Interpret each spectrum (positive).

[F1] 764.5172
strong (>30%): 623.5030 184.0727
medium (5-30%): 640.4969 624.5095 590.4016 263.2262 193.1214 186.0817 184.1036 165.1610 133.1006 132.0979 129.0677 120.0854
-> Best ion formula, uncertain: C43H75NO8P+. This scan alone may not settle the call. Confidence 0.89. Retention time: 9.0 min.
Peak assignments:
  640.4969: C40H66NO5+ (loss of C3H9O3P)
  624.5095: C37H71NO4P+ (loss of C6H4O4)
  623.5030: C41H67O4+ (loss of C2H8NO4P)
  193.1214: C12H17O2+
  184.0727: C5H15NO4P+
  133.1006: C10H13+

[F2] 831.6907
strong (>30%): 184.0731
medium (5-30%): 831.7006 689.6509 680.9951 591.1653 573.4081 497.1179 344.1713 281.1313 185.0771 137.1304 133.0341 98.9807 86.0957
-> A weak lead: SM 42:1;O3, C47H95N2O7P, [M+H]+. This scan alone may not settle the call. Confidence 0.68. Retention time: 7.9 min.
Peak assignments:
  831.7006: precursor
  184.0731: C5H15NO4P+
  86.0957: C5H12N+

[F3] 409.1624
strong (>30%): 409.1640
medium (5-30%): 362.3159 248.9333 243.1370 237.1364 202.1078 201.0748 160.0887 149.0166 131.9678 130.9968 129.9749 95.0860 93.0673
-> Best ion formula, uncertain: C22H26NaO6+. This scan alone may not settle the call. Retention time: 5.6 min.

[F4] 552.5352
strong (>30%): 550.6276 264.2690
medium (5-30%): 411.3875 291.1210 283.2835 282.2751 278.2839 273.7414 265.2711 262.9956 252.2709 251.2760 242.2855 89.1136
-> Likely the lipid Cer 35:1;O2 (C35H69NO3, [M+H]+). Retention time: 9.5 min.

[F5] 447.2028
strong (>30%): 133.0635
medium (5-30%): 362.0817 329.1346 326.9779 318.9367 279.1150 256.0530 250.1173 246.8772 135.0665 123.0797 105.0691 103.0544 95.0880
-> Best ion formula, uncertain: C24H31O8+. Confidence 0.53. Retention time: 5.3 min.
Peak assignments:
  133.0635: C9H9O+
  123.0797: C8H11O+
  105.0691: C8H9+
  103.0544: C8H7+

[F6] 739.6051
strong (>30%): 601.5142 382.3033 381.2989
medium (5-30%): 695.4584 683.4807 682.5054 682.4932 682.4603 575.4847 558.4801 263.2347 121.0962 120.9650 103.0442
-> Composition C42H84NaO8+; not identified further. This scan alone may not settle the call. Confidence 0.94. Retention time: 9.2 min.
Peak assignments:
  601.5142: C39H69O4+ (loss of C3H15NaO4)
  575.4847: C33H67O7+ (loss of C9H17NaO)
  263.2347: C16H32NaO+

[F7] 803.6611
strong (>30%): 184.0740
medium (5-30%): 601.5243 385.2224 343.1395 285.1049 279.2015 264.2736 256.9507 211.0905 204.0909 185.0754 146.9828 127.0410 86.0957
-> Best ion formula, uncertain: C45H92N2O7P+. Retention time: 7.2 min.

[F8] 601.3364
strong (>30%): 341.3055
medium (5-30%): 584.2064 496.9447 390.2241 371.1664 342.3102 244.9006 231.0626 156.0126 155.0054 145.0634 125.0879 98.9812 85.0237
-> A weak lead: LPI 18:0, C27H53O12P, [M+H]+. Confidence 0.57. Retention time: 7.0 min.
Peak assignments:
  341.3055: C21H41O3+
  231.0626: C6H16O7P+

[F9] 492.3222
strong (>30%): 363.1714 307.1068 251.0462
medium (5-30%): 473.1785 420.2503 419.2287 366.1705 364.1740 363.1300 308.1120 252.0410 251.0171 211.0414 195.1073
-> Best ion formula, uncertain: C30H42N3O3+. Confidence 0.59. Retention time: 8.2 min.
Peak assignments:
  420.2503: C27H34NO3+ (loss of C3H8N2)
  363.1714: C22H23N2O3+ (loss of C8H19N)
  307.1068: C18H15N2O3+ (loss of C12H27N)

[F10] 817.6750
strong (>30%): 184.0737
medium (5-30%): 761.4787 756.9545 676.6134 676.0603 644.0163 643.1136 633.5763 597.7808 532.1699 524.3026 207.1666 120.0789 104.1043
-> Best ion formula, uncertain: C46H94N2O7P+. This scan alone may not settle the call. Confidence 0.72. Retention time: 6.9 min.
Peak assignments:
  184.0737: C5H15NO4P+

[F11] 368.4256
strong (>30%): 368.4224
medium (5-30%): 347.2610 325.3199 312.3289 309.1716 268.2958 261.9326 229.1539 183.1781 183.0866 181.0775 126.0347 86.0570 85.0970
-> Best ion formula, uncertain: C25H54N+. This scan alone may not settle the call. Much of the strong signal is not assigned to this ion. Retention time: 9.7 min.

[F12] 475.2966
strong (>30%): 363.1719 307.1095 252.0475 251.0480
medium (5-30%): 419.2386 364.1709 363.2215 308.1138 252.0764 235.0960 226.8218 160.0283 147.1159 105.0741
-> Tentatively bis(2,4-ditert-butylphenyl) hydrogen phosphate, CC(C)(C)c1ccc(OP(=O)(O)Oc2ccc(C(C)(C)C)cc2C(C)(C)C)c(C(C)(C)C)c1 (C28H43O4P, [M+H]+). Confidence 0.65. Retention time: 8.2 min.
Candidates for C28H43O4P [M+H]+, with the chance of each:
  0.65 bis(2,4-ditert-butylphenyl) hydrogen phosphate, CC(C)(C)c1ccc(OP(=O)(O)Oc2ccc(C(C)(C)C)cc2C(C)(C)C)c(C(C)(C)C)c1
  0.35 none of these
Peak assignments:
  363.1719: C20H28O4P+ (loss of C8H16)
  307.1095: C16H20O4P+ (loss of C12H24)
  147.1159: C11H15+

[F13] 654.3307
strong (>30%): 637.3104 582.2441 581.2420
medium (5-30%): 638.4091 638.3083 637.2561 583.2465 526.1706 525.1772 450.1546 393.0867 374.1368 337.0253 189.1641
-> Best ion formula, uncertain: C33H54NO8P2+. This spectrum alone may not be enough to confirm it. Confidence 0.65. Retention time: 8.7 min.
Candidates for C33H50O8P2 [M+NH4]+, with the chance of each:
  0.34 CC(C)(C)c1ccc(OP2(=O)OCC3(CO2)COP(=O)(Oc2ccc(C(C)(C)C)cc2C(C)(C)C)OC3)c(C(C)(C)C)c1
  0.66 none of these
Peak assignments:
  637.3104: C33H51O8P2+ (loss of NH3)
  581.2420: C29H43O8P2+ (loss of C4H11N)
  525.1772: C25H35O8P2+ (loss of C8H19N)
  393.0867: C15H23O8P2+
  189.1641: C14H21+

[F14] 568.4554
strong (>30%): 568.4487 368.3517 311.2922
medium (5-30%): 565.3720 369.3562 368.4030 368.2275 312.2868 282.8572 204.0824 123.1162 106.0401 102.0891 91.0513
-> C33H62NO6+; most likely C33H61NO6 as [M+H]+. No structure assigned. This scan alone may not settle the call. Confidence 0.79. Retention time: 8.5 min.
Candidates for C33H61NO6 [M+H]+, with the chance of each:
  0.15 CCCCCCCCCCCCCCCCCC(=O)OCCN1C(C)(C)CC(OC(=O)CCC(=O)O)CC1(C)C (in silico)
  0.85 none of these
Peak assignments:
  368.3517: C23H46NO2+
  311.2922: C20H39O2+
  123.1162: C9H15+

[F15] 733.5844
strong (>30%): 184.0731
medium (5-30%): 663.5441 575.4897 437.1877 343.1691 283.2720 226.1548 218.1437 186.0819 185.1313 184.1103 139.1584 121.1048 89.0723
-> Likely the lipid PC O-32:2 (C40H78NO7P, [M+NH4]+). Confidence 0.71. Retention time: 8.8 min.
Peak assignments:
  663.5441: C36H76N2O6P+ (loss of C4H6O)
  226.1548: C9H25NO3P+
  185.1313: C14H17+
  184.1103: C6H19NO3P+
  184.0731: C5H15NO4P+
  89.0723: C3H9N2O+

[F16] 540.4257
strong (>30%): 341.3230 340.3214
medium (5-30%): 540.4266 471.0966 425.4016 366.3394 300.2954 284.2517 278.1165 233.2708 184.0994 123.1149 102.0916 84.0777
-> Best ion formula, uncertain: C31H58NO6+. Confidence 0.80. Retention time: 7.8 min.
Peak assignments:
  540.4266: precursor
  366.3394: C23H44NO2+ (loss of C8H14O4)
  340.3214: C21H42NO2+
  102.0916: C5H12NO+

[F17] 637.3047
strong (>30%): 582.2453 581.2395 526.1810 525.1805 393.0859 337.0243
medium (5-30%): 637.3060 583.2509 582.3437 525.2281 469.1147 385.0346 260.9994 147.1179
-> Neutral losses: C4H8 to 581.2395. By mass alone: 147.1179 C11H15+. No confident formula. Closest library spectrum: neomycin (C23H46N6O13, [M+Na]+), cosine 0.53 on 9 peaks; too weak to name it. Retention time: 8.7 min.

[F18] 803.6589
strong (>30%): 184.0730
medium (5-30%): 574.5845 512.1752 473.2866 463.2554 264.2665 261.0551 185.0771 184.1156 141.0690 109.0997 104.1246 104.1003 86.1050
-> Best ion formula, uncertain: C45H92N2O7P+. This scan alone may not settle the call. Confidence 0.72. Retention time: 7.9 min.
Peak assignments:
  264.2665: C18H34N+
  184.0730: C5H15NO4P+
  141.0690: C11H9+

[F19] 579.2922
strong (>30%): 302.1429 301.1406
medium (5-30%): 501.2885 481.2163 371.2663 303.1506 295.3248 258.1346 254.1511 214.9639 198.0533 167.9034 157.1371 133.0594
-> Best ion formula, uncertain: C32H44NaO8+. This scan alone may not settle the call. Confidence 0.69. Retention time: 7.3 min.
Peak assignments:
  501.2885: C29H41O7+ (loss of C3H3NaO)
  481.2163: C26H34NaO7+ (loss of C6H10O)
  301.1406: C16H22NaO4+

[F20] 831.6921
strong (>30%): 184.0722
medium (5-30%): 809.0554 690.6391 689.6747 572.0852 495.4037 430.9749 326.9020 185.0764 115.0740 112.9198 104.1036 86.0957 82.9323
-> C47H96N2O7P+; most likely C47H92NO7P as [M+NH4]+. No structure assigned. Confidence 0.74. Retention time: 7.4 min.
Peak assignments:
  690.6391: C44H84NO4+ (loss of C3H12NO3P)
  184.0722: C5H15NO4P+
  115.0740: C6H11O2+
  86.0957: C5H12N+

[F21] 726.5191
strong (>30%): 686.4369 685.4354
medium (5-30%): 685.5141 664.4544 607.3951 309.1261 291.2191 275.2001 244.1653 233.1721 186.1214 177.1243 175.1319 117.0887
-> Best ion formula, uncertain: C39H78KNO6P+. This ion alone may not settle the call. Much of the strong signal is not assigned to this ion. Retention time: 9.3 min.

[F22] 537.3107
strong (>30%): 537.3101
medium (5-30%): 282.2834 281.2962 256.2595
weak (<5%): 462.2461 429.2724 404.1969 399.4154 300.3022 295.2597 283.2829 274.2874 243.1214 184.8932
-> Best ion formula, uncertain: C33H42N2NaO3+. This ion alone may not settle the call. Retention time: 9.6 min.

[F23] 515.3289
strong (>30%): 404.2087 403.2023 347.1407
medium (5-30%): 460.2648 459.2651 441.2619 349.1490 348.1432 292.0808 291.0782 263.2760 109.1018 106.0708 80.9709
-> C31H48O4P+; most likely C31H47O4P as [M+H]+. No structure assigned. Confidence 0.84. Retention time: 9.5 min.
Candidates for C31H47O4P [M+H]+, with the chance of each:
  0.06 CC(=O)CP(=O)(Oc1ccc(C(C)(C)C)cc1C(C)(C)C)Oc1ccc(C(C)(C)C)cc1C(C)(C)C (in silico)
  0.06 CC(C)(C)c1cc2c(c(C(C)(C)C)c1)OP(=O)(O)Oc1c(cc(C(C)(C)C)cc1C(C)(C)C)CCC2
  0.88 none of these
Peak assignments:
  459.2651: C27H40O4P+ (loss of C4H8)
  403.2023: C23H32O4P+ (loss of C8H16)
  347.1407: C19H24O4P+ (loss of C12H24)
  291.0782: C15H16O4P+
  109.1018: C8H13+

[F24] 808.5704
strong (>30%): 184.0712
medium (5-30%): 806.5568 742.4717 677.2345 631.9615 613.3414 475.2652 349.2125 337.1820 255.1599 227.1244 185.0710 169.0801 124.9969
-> Best ion formula, uncertain: C42H83NO11P+. Retention time: 7.8 min.

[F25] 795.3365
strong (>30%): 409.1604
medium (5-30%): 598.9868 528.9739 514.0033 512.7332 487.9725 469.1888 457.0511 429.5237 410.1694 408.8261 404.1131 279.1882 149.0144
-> C44H52NaO12+; most likely C22H26O6 as [2M+Na]+. No structure assigned. This ion alone may not settle the call. Confidence 0.70. Retention time: 5.6 min.
Peak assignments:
  469.1888: C26H29O8+
  457.0511: C23H14NaO9+

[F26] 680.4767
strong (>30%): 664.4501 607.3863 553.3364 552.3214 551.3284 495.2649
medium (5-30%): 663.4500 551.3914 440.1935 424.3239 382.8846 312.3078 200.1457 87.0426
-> Best ion formula, uncertain: C42H67NO4P+. This ion alone may not settle the call. Confidence 0.65. Retention time: 9.4 min.
Peak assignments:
  664.4501: C41H63NO4P+ (loss of CH4)
  663.4500: C42H64O4P+ (loss of NH3)
  607.3863: C38H56O4P+ (loss of C4H11N)
  552.3214: C33H47NO4P+ (loss of C9H20)
  551.3284: C34H48O4P+ (loss of C8H19N)
  495.2649: C30H40O4P+ (loss of C12H27N)

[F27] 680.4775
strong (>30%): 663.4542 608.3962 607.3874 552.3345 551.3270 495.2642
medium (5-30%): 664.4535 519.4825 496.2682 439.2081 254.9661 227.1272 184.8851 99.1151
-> Tentatively Tris(2,4-di-tert-butylphenyl)phosphate, CC(C)(C)c1ccc(OP(=O)(Oc2ccc(C(C)(C)C)cc2C(C)(C)C)Oc2ccc(C(C)(C)C)cc2C(C)(C)C)c(C(C)(C)C)c1 (C42H63O4P, [M+NH4]+). Confidence 0.59. Retention time: 8.9 min.
Candidates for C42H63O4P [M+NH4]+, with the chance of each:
  0.59 Tris(2,4-di-tert-butylphenyl)phosphate, CC(C)(C)c1ccc(OP(=O)(Oc2ccc(C(C)(C)C)cc2C(C)(C)C)Oc2ccc(C(C)(C)C)cc2C(C)(C)C)c(C(C)(C)C)c1
  0.41 none of these
Peak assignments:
  664.4535: C41H63NO4P+ (loss of CH4)
  663.4542: C42H64O4P+ (loss of NH3)
  607.3874: C38H56O4P+ (loss of C4H11N)
  551.3270: C34H48O4P+ (loss of C8H19N)
  495.2642: C30H40O4P+ (loss of C12H27N)

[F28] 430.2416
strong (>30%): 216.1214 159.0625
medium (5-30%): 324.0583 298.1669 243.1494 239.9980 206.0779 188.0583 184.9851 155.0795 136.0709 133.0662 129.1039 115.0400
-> Best ion formula, uncertain: C21H36NO8+. This scan alone may not settle the call. Much of the strong signal is not assigned to this ion. Retention time: 3.7 min.

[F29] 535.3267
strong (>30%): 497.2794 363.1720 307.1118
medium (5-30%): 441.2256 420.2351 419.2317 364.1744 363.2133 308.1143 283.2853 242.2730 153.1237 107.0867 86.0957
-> By mass alone: 107.0867 C8H11+, 86.0957 C5H12N+. No confident formula. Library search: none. Retention time: 8.2 min.

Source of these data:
MS platform: maXis
Run type: blank
Project: CF Strains ASM Media
